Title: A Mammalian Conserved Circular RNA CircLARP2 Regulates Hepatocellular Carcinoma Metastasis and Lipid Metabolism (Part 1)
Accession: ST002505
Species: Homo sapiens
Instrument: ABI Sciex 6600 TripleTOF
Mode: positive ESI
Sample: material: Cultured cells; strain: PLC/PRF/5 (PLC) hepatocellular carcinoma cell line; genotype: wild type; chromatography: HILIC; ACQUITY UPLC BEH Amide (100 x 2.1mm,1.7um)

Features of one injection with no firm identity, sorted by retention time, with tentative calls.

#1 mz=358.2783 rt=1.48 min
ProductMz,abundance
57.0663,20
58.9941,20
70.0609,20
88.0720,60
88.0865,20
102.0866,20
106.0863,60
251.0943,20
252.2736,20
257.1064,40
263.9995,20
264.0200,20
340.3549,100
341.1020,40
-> Low-mass fragments fit 106.0863 C4H12NO2+, 88.0865 C3H10N3+. No formula scored well. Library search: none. The spectrum may be mixed.

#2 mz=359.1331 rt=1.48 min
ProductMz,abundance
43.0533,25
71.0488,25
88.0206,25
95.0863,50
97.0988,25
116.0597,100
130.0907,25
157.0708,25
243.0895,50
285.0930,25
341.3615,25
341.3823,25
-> Low-mass fragments fit 95.0863 C7H11+, 43.0533 C3H7+. No formula scored well. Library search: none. The spectrum may be mixed.

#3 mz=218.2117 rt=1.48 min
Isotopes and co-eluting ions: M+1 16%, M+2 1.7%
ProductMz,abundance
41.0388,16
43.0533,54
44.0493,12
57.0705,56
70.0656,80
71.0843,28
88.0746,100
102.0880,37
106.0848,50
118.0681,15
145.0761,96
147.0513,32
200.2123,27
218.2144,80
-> Low-mass fragments fit 106.0848 C4H12NO2+, 88.0746 C4H10NO+, 71.0843 C5H11+, 57.0705 C4H9+, 44.0493 C2H6N+, 43.0533 C3H7+. No formula scored well. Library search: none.

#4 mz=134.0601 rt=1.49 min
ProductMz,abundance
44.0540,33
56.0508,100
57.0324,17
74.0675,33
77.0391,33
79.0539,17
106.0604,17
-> The ion is C8H8NO+. This scan alone may not settle the call.

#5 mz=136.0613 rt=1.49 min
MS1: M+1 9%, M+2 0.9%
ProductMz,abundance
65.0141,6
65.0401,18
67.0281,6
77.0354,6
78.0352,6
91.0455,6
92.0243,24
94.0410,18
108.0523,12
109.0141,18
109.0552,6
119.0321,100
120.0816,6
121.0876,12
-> The ion is C5H6N5+. This scan alone may not settle the call.

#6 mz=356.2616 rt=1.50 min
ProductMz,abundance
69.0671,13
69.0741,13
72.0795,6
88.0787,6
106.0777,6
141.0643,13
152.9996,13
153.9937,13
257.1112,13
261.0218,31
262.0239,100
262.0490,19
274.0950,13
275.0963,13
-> Low-mass fragments fit 72.0795 C4H10N+. No formula scored well. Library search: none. The spectrum may be mixed.

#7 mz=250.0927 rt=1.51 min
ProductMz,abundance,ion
119.0398,6,
136.0641,100,
148.0620,6,C6H6N5+ (C4H6O3 lost)
-> C10H12N5O3+; most likely C10H11N5O3 as [M+H]+. No structure assigned. This scan alone may not settle the call. Confidence 0.79.
Chance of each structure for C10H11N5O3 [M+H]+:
Nc1ncnc2c1ncn2C1OC(CO)C=C1O (0.09)
Nc1ncnc2c1ncn2C1C=C(O)C(CO)O1 (in silico) (0.05)
Nc1ncnc2c1ncn2C1OC(CO)C2OC21 (0.03)
something else (0.83)

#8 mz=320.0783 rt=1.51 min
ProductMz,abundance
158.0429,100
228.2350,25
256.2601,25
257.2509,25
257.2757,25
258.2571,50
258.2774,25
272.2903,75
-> The ion is C11H15N5NaO3S+. Another ion of the same compound would help confirm this. The spectrum may be mixed.

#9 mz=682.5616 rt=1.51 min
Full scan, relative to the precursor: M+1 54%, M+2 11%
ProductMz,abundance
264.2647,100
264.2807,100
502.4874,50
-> The ion is C40H76NO7+. This scan alone may not settle the call.

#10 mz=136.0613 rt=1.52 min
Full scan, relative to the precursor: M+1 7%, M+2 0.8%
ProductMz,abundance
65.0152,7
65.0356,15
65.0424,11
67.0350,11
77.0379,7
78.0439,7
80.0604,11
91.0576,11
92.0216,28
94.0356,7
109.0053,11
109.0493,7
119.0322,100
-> The ion is C5H6N5+. This scan alone may not settle the call.

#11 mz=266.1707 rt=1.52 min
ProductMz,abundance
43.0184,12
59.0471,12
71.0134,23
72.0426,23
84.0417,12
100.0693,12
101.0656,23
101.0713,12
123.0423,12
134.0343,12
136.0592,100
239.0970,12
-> Ion formula probably C13H25NNaO3+. Another ion of the same compound would help confirm this. Some main peaks are unassigned, so the spectrum may be mixed. The spectrum may be mixed.

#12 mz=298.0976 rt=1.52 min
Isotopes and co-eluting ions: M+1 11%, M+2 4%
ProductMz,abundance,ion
61.0101,4,C2H5S+
136.0625,100,C5H6N5+ protonated adenine
-> [M+H]+ of C11H15N5O3S, probably 5'-methylthioadenosine, CSCC1OC(n2cnc3c(N)ncnc32)C(O)C1O. Class: 5'-deoxyribonucleosides. Confidence 0.79.
Chance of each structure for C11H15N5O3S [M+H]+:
5'-methylthioadenosine, CSCC1OC(n2cnc3c(N)ncnc32)C(O)C1O (0.79)
something else (0.21)

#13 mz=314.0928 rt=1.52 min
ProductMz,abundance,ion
57.0674,8,
62.0572,4,
69.0706,4,C5H9+
70.0657,8,C4H8N+
71.0833,8,
85.1001,8,C6H13+
97.0269,50,
119.0352,8,C5H3N4+ (C6H13NO4S lost)
136.0608,100,
143.0188,8,
158.0553,8,C5H8N3O3+ (C6H8N2OS lost)
164.0632,20,
178.0651,8,C5H12N3O2S+ (C6H4N2O2 lost)
178.0745,8,
-> Tentatively 5'-Deoxy-5'-(methylsulfinyl)adenosine, C[S+]([O-])CC1OC(n2cnc3c(N)ncnc32)C(O)C1O or a related isomer (C11H15N5O4S, [M+H]+). This scan alone may not settle the call. Confidence 0.65. The spectrum may be mixed.

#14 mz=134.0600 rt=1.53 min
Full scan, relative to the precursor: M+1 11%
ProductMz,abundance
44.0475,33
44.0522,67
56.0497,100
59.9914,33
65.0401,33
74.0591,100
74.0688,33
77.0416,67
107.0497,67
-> The ion is C8H8NO+. This scan alone may not settle the call.

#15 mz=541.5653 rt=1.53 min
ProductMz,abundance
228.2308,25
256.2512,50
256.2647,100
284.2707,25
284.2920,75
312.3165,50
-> Formula candidates: C34H73N2O2+ (83% of fragment height). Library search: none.
